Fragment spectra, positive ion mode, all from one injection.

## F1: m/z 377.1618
strong (>30%): 377.1624 [precursor] 359.1510 [C20H23O6+] 331.1556 [C19H23O5+] 313.1451 [C19H21O4+] 285.1497 [C18H21O3+] 271.1349 [C17H19O3+] 225.1289 [C16H17O+] 158.0609
medium (5-30%): 157.1022 [C12H13+] 135.0815
Assignment: Ion C20H25O7+, likely [M+H]+ of C20H24O7; structure open. (p = 0.87). Elutes at 6.1 min.

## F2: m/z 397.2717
strong (>30%): 397.2716 [precursor] 279.2444 [C17H31N2O+]
medium (5-30%): 379.2607 [C21H35N2O4+] 297.2551 [C17H33N2O2+] 133.1015 119.0864 [C9H11+] 109.0656 [C7H9O+] 107.0865 [C8H11+] 83.0502 [C5H7O+] 81.0709 [C6H9+]
Assignment: Ion formula probably C21H37N2O5+. A better scan would help confirm this. (p = 0.71). Elutes at 6.1 min.

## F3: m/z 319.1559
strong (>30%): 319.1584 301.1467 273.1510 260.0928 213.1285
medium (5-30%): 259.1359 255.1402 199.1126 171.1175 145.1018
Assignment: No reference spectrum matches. No confident formula. Neutral losses: H2O to 301.1467, CH2O2 to 273.1510, C2H4O2 to 259.1359, CH2O2 + H2O to 255.1402. Low-mass fragments fit 171.1175 C13H15+, 145.1018 C11H13+. Elutes at 6.2 min.

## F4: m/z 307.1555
strong (>30%): 307.1580 [precursor] 289.1469 [C17H21O4+] 276.1257 261.1512 [C16H21O3+] 258.1136 215.1078 [C14H15O2+] 187.1127 [C13H15O+] 173.0968 [C12H13O+] 159.1175 [C12H15+] 150.0918
Assignment: Ion C17H23O5+, likely [M+H]+ of C17H22O5; structure open. (p = 0.87). Elutes at 6.1 min.

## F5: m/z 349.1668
strong (>30%): 349.1681 [precursor] 331.1563 [C19H23O5+] 303.1615 [C18H23O4+] 289.1468 [C17H21O4+] 285.1507 [C18H21O3+] 243.1389 [C16H19O2+] 243.1023 [C15H15O3+] 215.1075 [C14H15O2+] 133.1019 81.0708 [C6H9+]
Assignment: Ion C19H25O6+, likely [M+H]+ of C19H24O6; structure open. (p = 0.85). Elutes at 6.2 min.

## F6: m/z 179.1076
strong (>30%): 179.1073 [precursor] 133.1019
medium (5-30%): 161.0968 [C11H13O+] 151.1124 [C10H15O+] 137.0967 [C9H13O+] 119.0863 [C9H11+] 107.0864 [C8H11+] 105.0708 [C8H9+] 95.0501 [C6H7O+] 58.0663
Assignment: Ion C11H15O2+, likely [M+H]+ of C11H14O2; structure open. (p = 0.76). Elutes at 6.1 min.
Candidates, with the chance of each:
- 19% Loliolide, CC1(C)CC(O)CC2(C)OC(=O)C=C12 as [M+H-H2O]+
- 4% 4a,7-dimethyl-6,8a-dihydro-5H-chromen-2-one, CC1=CC2OC(=O)C=CC2(C)CC1 as [M+H]+
- 77% something else

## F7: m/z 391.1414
strong (>30%): 373.1710 257.1304
medium (5-30%): 391.1395 [precursor] 327.1602 285.1494 [C18H21O3+] 242.1051 157.1017 [C12H13+] 149.0240 [C8H5O3+] 119.0863 [C9H11+] 107.0866 [C8H11+]
Assignment: Ion formula probably C20H23O8+. A better scan would help confirm this. (p = 0.80). Elutes at 6.1 min.

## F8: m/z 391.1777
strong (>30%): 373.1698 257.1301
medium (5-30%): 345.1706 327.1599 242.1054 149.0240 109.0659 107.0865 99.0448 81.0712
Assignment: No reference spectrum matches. Candidate ion formulas, none certain: C22H23N4O3+ (score 0.68, explains 86%). The first would be C22H22N4O3 as [M+H]+. Assuming C22H23N4O3+: assigned ions: 373.1698 C22H21N4O2+, 257.1301 C15H17N2O2+, 149.0240 C8H5O3+, 109.0659 C7H9O+, 107.0865 C8H11+, 99.0448 C5H7O2+, 81.0712 C6H9+. Elutes at 6.1 min.

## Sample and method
Source given for the study: environmental samples
Study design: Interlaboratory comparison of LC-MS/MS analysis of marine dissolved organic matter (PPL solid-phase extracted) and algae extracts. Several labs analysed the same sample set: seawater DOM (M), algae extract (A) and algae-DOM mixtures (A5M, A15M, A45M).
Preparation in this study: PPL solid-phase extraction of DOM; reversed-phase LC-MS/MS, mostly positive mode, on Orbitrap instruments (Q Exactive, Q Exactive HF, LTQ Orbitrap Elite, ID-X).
Material: algae extract 45% in marine DOM
Extract: PPL solid-phase extraction
Method: laboratory 12
Data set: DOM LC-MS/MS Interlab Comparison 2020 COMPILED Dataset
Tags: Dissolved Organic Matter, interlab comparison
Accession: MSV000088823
